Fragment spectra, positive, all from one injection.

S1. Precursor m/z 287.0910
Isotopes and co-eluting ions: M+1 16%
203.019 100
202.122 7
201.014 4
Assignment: Ion formula probably C16H15O5+. This scan alone may not settle the call. Much of the strong signal is not assigned to this ion. RT = 81.1 min CE 35.

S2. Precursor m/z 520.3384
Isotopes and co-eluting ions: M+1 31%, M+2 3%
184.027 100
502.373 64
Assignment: Ion formula probably C26H51NO7P+. This scan alone may not settle the call. Much of the strong signal is not assigned to this ion. RT = 81.1 min CE 35.

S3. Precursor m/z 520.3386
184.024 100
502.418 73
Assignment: Ion formula probably C26H51NO7P+. This scan alone may not settle the call. The spectrum may be mixed. RT = 81.1 min CE 35.

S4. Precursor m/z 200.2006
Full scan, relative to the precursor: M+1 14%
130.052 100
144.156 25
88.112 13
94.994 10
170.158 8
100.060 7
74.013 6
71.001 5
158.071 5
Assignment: Ion formula probably C12H26NO+. This scan alone may not settle the call. Much of the strong signal is not assigned to this ion. RT = 81.0 min CE 35.

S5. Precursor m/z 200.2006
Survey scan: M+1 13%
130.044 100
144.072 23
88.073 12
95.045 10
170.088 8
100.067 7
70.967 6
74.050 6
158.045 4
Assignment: Ion formula probably C12H26NO+. Much of the strong signal is not assigned to this ion. RT = 80.9 min CE 35.

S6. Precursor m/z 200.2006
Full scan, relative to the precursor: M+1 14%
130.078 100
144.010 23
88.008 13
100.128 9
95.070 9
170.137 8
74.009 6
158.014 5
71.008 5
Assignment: Ion formula probably C12H26NO+. Much of the strong signal is not assigned to this ion. RT = 81.0 min CE 35.

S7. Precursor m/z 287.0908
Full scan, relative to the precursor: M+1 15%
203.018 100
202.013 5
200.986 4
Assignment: Ion formula probably C16H15O5+. This scan alone may not settle the call. Much of the strong signal is not assigned to this ion. RT = 81.1 min CE 35.

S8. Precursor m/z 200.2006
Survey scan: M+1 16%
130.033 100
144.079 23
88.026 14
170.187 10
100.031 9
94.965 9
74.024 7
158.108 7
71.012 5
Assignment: Ion formula probably C12H26NO+. This scan alone may not settle the call. Much of the strong signal is not assigned to this ion. RT = 81.1 min CE 35.

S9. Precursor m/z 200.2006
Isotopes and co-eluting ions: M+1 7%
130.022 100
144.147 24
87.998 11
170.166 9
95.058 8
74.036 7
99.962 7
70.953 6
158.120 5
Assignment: Ion formula probably C12H26NO+. Much of the strong signal is not assigned to this ion. RT = 81.0 min CE 35.

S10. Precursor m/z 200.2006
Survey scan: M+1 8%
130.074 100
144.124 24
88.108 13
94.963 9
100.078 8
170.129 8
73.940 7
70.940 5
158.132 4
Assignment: Ion formula probably C12H26NO+. Much of the strong signal is not assigned to this ion. RT = 81.1 min CE 35.

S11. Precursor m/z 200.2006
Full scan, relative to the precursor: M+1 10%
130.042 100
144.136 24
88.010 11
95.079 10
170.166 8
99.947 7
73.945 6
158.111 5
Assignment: Ion formula probably C12H26NO+. This scan alone may not settle the call. Much of the strong signal is not assigned to this ion. RT = 81.1 min CE 35.

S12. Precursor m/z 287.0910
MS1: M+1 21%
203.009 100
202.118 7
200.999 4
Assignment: Ion formula probably C16H15O5+. This scan alone may not settle the call. Much of the strong signal is not assigned to this ion. RT = 81.0 min CE 35.

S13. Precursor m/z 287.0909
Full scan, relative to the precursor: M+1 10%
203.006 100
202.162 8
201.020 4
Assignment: Ion formula probably C16H15O5+. This scan alone may not settle the call. Much of the strong signal is not assigned to this ion. RT = 81.1 min CE 35.

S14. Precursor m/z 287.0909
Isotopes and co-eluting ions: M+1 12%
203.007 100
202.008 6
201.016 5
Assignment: Ion formula probably C16H15O5+. This scan alone may not settle the call. Much of the strong signal is not assigned to this ion. RT = 81.0 min CE 35.

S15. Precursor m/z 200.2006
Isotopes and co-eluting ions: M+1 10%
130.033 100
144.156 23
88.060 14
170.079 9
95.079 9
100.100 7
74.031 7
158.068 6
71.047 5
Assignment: Ion formula probably C12H26NO+. Much of the strong signal is not assigned to this ion. RT = 80.9 min CE 35.

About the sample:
Listed for the study as a whole: Petroselinum crispum, blank sample
Mass spectrometer: LTQ-FT (Thermo Fisher Scientific)
Sample: treatment: cultivation shelf grown, 34S labeled; organism: Petroselinum crispum; tissue: shoot; cultivar: Paramount
Dataset: LC-MS analysis of parsley
Repository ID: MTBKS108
